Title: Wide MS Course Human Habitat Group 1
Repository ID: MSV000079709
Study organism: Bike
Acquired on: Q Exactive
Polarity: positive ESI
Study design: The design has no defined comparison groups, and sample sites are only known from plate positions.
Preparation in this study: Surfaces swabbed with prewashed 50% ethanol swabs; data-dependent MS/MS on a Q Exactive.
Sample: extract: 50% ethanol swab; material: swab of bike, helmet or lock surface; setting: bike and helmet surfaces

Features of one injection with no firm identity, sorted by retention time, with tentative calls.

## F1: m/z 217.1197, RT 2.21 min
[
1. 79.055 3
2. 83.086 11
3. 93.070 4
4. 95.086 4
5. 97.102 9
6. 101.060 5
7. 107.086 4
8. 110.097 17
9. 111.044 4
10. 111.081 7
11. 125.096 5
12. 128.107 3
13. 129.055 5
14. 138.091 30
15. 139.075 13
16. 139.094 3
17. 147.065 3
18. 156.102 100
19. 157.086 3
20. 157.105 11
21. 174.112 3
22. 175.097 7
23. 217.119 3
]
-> Low-mass fragments fit 156.102 C8H14NO2+, 138.091 C8H12NO+, 111.081 C7H11O+, 110.097 C7H12N+, 101.060 C5H9O2+, 97.102 C7H13+, 83.086 C6H11+.

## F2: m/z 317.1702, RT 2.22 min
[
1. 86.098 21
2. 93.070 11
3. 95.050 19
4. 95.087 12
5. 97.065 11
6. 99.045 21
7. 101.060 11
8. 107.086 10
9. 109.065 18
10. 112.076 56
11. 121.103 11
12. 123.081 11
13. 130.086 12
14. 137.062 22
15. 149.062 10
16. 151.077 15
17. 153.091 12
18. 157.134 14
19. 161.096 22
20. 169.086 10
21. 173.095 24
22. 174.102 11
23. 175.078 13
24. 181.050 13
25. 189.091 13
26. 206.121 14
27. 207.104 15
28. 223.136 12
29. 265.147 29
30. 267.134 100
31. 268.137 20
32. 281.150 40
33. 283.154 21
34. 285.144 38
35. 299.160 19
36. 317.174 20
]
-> Tentative composition C14H25N2O6+.
Peak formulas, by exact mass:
93.070 = C7H9+
95.050 = C6H7O+
97.065 = C6H9O+
99.045 = C5H7O2+
101.060 = C5H9O2+
107.086 = C8H11+
109.065 = C7H9O+
112.076 = C6H10NO+
130.086 = C6H12NO2+
153.091 = C9H13O2+
157.134 = C8H17N2O+
161.096 = C11H13O+
169.086 = C9H13O3+
189.091 = C12H13O2+
267.134 = C13H19N2O4+ loss of CH6O2
281.150 = C14H21N2O4+ loss of 2 H2O
285.144 = C13H21N2O5+ loss of CH4O
299.160 = C14H23N2O5+ loss of H2O
317.174 = C14H25N2O6+ (precursor)

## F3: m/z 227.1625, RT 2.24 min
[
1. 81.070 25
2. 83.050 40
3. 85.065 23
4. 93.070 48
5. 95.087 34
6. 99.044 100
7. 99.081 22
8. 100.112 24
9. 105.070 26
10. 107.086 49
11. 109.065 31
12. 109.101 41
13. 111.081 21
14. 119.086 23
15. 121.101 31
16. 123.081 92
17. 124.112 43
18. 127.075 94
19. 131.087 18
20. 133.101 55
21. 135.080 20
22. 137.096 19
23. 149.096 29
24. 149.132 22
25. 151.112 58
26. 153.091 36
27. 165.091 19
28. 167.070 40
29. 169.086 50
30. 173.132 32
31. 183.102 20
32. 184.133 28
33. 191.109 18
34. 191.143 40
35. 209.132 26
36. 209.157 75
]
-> Precursor loses 2 H2O to 191.143. Low-mass fragments fit 151.112 C10H15O+, 149.132 C11H17+, 137.096 C9H13O+, 127.075 C7H11O2+, 111.081 C7H11O+, 109.101 C8H13+, 109.065 C7H9O+, 107.086 C8H11+.

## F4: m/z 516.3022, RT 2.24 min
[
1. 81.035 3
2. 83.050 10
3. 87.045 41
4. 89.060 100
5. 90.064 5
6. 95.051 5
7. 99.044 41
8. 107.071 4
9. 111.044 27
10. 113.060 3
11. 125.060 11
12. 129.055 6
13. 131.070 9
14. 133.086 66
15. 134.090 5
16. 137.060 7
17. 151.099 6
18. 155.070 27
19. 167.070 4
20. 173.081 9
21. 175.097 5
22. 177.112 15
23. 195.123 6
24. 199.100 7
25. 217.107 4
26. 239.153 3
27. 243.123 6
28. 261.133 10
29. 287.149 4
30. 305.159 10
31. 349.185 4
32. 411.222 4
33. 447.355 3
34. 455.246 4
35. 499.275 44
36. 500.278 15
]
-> Tentative composition C22H46NO12+.
Peak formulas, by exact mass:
83.050 = C5H7O+
87.045 = C4H7O2+
89.060 = C4H9O2+
99.044 = C5H7O2+
111.044 = C6H7O2+
125.060 = C7H9O2+
129.055 = C6H9O3+
131.070 = C6H11O3+
133.086 = C6H13O3+
137.060 = C8H9O2+
155.070 = C8H11O3+
167.070 = C9H11O3+
173.081 = C8H13O4+
175.097 = C8H15O4+
177.112 = C8H17O4+
195.123 = C8H19O5+
243.123 = C12H19O5+
261.133 = C12H21O6+
499.275 = C22H43O12+ loss of NH3
Ranked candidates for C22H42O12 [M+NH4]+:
OCCOCCOCCOCCOC1COC2C(OCCOCCOCCOCCO)COC12 (28%)
O=C(CCCCC(=O)OCCOCCOCCOCCO)OCCOCCOCCOCCO (6%)
OCCOCCOCCOCCOCCOC1COC2C(OCCOCCOCCO)COC12 (in silico) (3%)
not listed (63%)

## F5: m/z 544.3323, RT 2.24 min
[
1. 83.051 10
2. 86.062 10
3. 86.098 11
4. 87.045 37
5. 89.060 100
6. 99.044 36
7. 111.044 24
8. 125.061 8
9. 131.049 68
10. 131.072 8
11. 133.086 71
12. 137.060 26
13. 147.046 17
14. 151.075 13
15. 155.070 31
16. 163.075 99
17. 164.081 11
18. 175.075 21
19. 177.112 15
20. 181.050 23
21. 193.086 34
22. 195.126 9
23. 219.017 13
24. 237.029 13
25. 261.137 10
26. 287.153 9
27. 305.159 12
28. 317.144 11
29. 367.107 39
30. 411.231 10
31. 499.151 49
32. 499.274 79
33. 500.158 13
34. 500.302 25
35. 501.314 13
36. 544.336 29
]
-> Precursor loses C2H7N to 499.274. Low-mass fragments fit 155.070 C8H11O3+, 133.086 C6H13O3+, 111.044 C6H7O2+, 99.044 C5H7O2+, 89.060 C4H9O2+, 87.045 C4H7O2+. Formula candidates: C24H50NO12+, score 0.43.

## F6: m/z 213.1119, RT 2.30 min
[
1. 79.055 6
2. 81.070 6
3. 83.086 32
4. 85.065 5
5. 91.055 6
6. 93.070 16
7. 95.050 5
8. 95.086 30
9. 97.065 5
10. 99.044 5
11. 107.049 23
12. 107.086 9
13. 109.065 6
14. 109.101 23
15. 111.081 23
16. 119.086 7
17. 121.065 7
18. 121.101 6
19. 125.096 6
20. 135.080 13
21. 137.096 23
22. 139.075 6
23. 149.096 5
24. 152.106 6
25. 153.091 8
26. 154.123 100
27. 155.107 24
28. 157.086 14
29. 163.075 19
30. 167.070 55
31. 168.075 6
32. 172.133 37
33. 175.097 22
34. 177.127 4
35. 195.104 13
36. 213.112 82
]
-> Composition C11H17O4+; not identified further.
Peak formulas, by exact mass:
79.055 = C6H7+
81.070 = C6H9+
83.086 = C6H11+
85.065 = C5H9O+
91.055 = C7H7+
93.070 = C7H9+
95.050 = C6H7O+
95.086 = C7H11+
97.065 = C6H9O+
99.044 = C5H7O2+
107.049 = C7H7O+
107.086 = C8H11+
109.065 = C7H9O+
109.101 = C8H13+
111.081 = C7H11O+
119.086 = C9H11+ loss of C2H6O4
121.065 = C8H9O+ loss of C3H8O3
135.080 = C9H11O+ loss of C2H6O3
137.096 = C9H13O+ loss of C2H4O3
139.075 = C8H11O2+ loss of C3H6O2
149.096 = C10H13O+ loss of CH2O2 + H2O
153.091 = C9H13O2+ loss of C2H4O2
155.107 = C9H15O2+ loss of C2H2O2
157.086 = C8H13O3+ loss of C3H4O
163.075 = C10H11O2+ loss of CH6O2
167.070 = C9H11O3+ loss of C2H6O
175.097 = C8H15O4+ loss of C3H2
213.112 = C11H17O4+ (precursor)
Ranked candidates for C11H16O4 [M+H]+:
8-oxo-8-prop-2-ynoxyoctanoic acid, C#CCOC(=O)CCCCCCC(=O)O (20%)
not listed (80%)

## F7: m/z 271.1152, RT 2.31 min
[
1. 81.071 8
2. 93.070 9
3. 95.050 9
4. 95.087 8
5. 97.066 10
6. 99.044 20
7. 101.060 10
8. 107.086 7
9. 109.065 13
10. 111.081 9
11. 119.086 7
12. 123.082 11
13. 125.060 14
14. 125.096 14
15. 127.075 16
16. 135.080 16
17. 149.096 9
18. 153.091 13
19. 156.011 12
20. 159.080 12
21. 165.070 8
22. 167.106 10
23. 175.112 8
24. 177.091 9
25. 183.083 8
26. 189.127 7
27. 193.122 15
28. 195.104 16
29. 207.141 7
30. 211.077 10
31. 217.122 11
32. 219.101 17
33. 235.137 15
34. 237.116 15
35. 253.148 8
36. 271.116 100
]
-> Tentative composition C11H20NaO6+. This spectrum alone may not be enough to confirm it.

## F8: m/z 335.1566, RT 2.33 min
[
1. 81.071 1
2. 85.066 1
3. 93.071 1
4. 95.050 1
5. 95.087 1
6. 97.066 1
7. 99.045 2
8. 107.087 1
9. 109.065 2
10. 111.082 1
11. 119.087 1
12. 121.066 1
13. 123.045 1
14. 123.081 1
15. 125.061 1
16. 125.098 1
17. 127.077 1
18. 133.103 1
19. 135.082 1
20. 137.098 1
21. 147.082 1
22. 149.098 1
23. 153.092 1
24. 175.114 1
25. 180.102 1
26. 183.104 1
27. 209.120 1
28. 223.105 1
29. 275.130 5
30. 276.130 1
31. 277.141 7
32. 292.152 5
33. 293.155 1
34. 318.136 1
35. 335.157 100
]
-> Precursor loses HNCO to 292.152. Low-mass fragments fit 109.065 C7H9O+, 99.045 C5H7O2+, 95.050 C6H7O+.

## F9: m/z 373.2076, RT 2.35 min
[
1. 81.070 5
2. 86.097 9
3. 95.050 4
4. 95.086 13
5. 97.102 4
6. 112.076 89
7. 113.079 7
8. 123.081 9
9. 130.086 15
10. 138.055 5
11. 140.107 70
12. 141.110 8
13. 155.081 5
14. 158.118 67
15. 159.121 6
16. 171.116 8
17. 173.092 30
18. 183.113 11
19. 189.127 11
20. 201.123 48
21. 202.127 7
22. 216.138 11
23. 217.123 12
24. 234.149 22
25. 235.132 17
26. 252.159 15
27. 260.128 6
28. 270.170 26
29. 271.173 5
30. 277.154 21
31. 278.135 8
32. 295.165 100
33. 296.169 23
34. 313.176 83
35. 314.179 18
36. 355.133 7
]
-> Tentative composition C16H29N4O6+.
Peak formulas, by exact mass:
81.070 = C6H9+
86.097 = C5H12N+
95.050 = C6H7O+
95.086 = C7H11+
97.102 = C7H13+
112.076 = C6H10NO+
130.086 = C6H12NO2+
138.055 = C7H8NO2+
140.107 = C8H14NO+
155.081 = C7H11N2O2+
158.118 = C8H16NO2+
171.116 = C13H15+
173.092 = C7H13N2O3+
183.113 = C9H15N2O2+
189.127 = C13H17O+
201.123 = C9H17N2O3+
216.138 = C14H18NO+
217.123 = C14H17O2+
234.149 = C14H20NO2+
235.132 = C14H19O3+
252.159 = C14H22NO3+
260.128 = C15H18NO3+
270.170 = C14H24NO4+
277.154 = C15H21N2O3+ loss of CH8N2O3
278.135 = C10H20N3O6+ loss of C6H9N
295.165 = C15H23N2O4+ loss of CH6N2O2
313.176 = C15H25N2O5+ loss of CH4N2O

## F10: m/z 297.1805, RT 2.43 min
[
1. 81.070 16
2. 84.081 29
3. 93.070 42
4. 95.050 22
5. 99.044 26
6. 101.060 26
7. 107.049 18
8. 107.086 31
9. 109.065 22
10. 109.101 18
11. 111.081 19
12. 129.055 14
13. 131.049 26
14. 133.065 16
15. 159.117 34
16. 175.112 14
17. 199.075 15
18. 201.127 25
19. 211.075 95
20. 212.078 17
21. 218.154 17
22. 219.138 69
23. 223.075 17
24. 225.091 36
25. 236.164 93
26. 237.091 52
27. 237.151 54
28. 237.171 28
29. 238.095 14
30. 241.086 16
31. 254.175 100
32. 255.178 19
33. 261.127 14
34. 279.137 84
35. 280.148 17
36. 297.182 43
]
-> Tentative composition C15H25N2O4+. This spectrum alone may not be enough to confirm it.
Peak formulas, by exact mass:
81.070 = C6H9+
84.081 = C5H10N+
93.070 = C7H9+
95.050 = C6H7O+
99.044 = C5H7O2+
101.060 = C5H9O2+
107.049 = C7H7O+
107.086 = C8H11+
109.065 = C7H9O+
109.101 = C8H13+
111.081 = C7H11O+
129.055 = C6H9O3+
131.049 = C9H7O+
133.065 = C9H9O+
159.117 = C12H15+
175.112 = C12H15O+
201.127 = C14H17O+ loss of CH8N2O3
218.154 = C14H20NO+ loss of CH5NO3
219.138 = C14H19O2+ loss of CH6N2O2
236.164 = C14H22NO2+ loss of CH3NO2
254.175 = C14H24NO3+ loss of HNCO
297.182 = C15H25N2O4+ (precursor)

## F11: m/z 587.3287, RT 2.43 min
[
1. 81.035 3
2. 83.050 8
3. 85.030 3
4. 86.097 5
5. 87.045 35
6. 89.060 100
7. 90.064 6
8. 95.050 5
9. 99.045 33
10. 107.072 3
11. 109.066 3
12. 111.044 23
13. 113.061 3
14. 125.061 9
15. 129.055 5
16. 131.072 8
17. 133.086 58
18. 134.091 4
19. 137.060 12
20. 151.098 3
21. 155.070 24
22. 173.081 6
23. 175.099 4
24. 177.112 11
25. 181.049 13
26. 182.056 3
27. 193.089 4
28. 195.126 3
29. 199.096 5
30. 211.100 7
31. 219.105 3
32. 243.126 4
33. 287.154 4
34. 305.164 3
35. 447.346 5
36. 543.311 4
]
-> Ion C26H51O14+, likely [M+H]+ of C26H50O14; structure open.
Peak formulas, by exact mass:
83.050 = C5H7O+
87.045 = C4H7O2+
89.060 = C4H9O2+
95.050 = C6H7O+
99.045 = C5H7O2+
111.044 = C6H7O2+
129.055 = C6H9O3+
133.086 = C6H13O3+
137.060 = C8H9O2+
155.070 = C8H11O3+
173.081 = C8H13O4+
177.112 = C8H17O4+
181.049 = C9H9O4+
199.096 = C10H15O4+
Ranked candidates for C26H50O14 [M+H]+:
OCCOCCOCCOCCOCCOC1COC2C(OCCOCCOCCOCCOCCO)COC12 (in silico) (9%)
O=C(CCCCC(=O)OCCOCCOCCOCCOCCO)OCCOCCOCCOCCOCCO (in silico) (4%)
not listed (87%)

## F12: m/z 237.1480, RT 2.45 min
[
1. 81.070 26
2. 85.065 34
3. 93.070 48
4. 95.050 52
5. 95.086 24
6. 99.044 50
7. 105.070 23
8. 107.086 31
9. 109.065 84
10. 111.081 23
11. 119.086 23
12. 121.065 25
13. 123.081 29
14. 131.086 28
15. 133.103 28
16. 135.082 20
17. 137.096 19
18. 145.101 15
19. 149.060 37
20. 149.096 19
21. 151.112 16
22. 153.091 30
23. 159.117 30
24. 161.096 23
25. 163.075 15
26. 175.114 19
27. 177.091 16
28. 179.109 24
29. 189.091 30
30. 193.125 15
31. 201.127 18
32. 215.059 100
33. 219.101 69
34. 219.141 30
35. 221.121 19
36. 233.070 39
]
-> Precursor loses 2 H2O to 201.127. Low-mass fragments fit 159.117 C12H15+, 151.112 C10H15O+, 149.096 C10H13O+, 145.101 C11H13+, 137.096 C9H13O+, 131.086 C10H11+, 121.065 C8H9O+, 119.086 C9H11+, 111.081 C7H11O+, 109.065 C7H9O+, 107.086 C8H11+, 105.070 C8H9+, 99.044 C5H7O2+, 95.086 C7H11+, 95.050 C6H7O+, 93.070 C7H9+, 85.065 C5H9O+, 81.070 C6H9+.

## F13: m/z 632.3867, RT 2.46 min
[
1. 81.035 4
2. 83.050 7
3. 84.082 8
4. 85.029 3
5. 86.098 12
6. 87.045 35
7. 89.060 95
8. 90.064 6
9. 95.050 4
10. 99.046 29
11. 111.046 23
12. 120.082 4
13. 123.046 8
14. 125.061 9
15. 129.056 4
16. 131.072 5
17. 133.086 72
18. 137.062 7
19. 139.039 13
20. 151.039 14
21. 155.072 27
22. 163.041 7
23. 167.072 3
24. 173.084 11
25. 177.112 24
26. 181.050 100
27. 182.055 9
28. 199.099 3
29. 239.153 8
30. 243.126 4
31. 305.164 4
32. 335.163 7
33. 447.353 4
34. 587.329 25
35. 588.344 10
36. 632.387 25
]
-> Precursor loses C2H7N to 587.329. Low-mass fragments fit 139.039 C7H7O3+, 133.086 C6H13O3+, 89.060 C4H9O2+, 87.045 C4H7O2+.

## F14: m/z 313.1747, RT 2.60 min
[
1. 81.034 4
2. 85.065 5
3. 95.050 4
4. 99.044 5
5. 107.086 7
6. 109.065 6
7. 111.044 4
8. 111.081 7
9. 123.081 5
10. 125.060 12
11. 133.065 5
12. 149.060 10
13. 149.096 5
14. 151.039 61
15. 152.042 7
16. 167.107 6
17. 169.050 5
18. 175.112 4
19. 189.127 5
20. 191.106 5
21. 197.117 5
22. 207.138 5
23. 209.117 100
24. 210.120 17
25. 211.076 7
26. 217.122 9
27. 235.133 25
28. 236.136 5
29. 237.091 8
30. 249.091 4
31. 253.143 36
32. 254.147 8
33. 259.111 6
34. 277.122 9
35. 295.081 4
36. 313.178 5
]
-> Low-mass fragments fit 125.060 C7H9O2+, 111.081 C7H11O+, 109.065 C7H9O+, 107.086 C8H11+, 99.044 C5H7O2+, 85.065 C5H9O+. Formula candidates: C15H25N2O5+, score 0.15.

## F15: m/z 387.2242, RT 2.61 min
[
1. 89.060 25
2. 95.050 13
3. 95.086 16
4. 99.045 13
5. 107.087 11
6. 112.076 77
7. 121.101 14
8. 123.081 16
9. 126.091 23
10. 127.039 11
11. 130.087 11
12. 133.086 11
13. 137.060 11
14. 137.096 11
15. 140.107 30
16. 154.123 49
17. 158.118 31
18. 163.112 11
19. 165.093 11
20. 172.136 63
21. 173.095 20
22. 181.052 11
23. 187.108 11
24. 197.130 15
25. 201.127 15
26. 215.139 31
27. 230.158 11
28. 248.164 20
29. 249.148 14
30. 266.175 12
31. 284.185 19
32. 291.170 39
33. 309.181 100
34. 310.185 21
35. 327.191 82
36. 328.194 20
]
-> Low-mass fragments fit 163.112 C11H15O+, 158.118 C8H16NO2+, 154.123 C9H16NO+, 140.107 C8H14NO+, 137.096 C9H13O+, 133.086 C6H13O3+, 130.087 C6H12NO2+, 127.039 C6H7O3+, 126.091 C7H12NO+, 112.076 C6H10NO+, 99.045 C5H7O2+, 95.086 C7H11+, 95.050 C6H7O+, 89.060 C4H9O2+. Formula candidates: C17H31N4O6+, score 0.08.
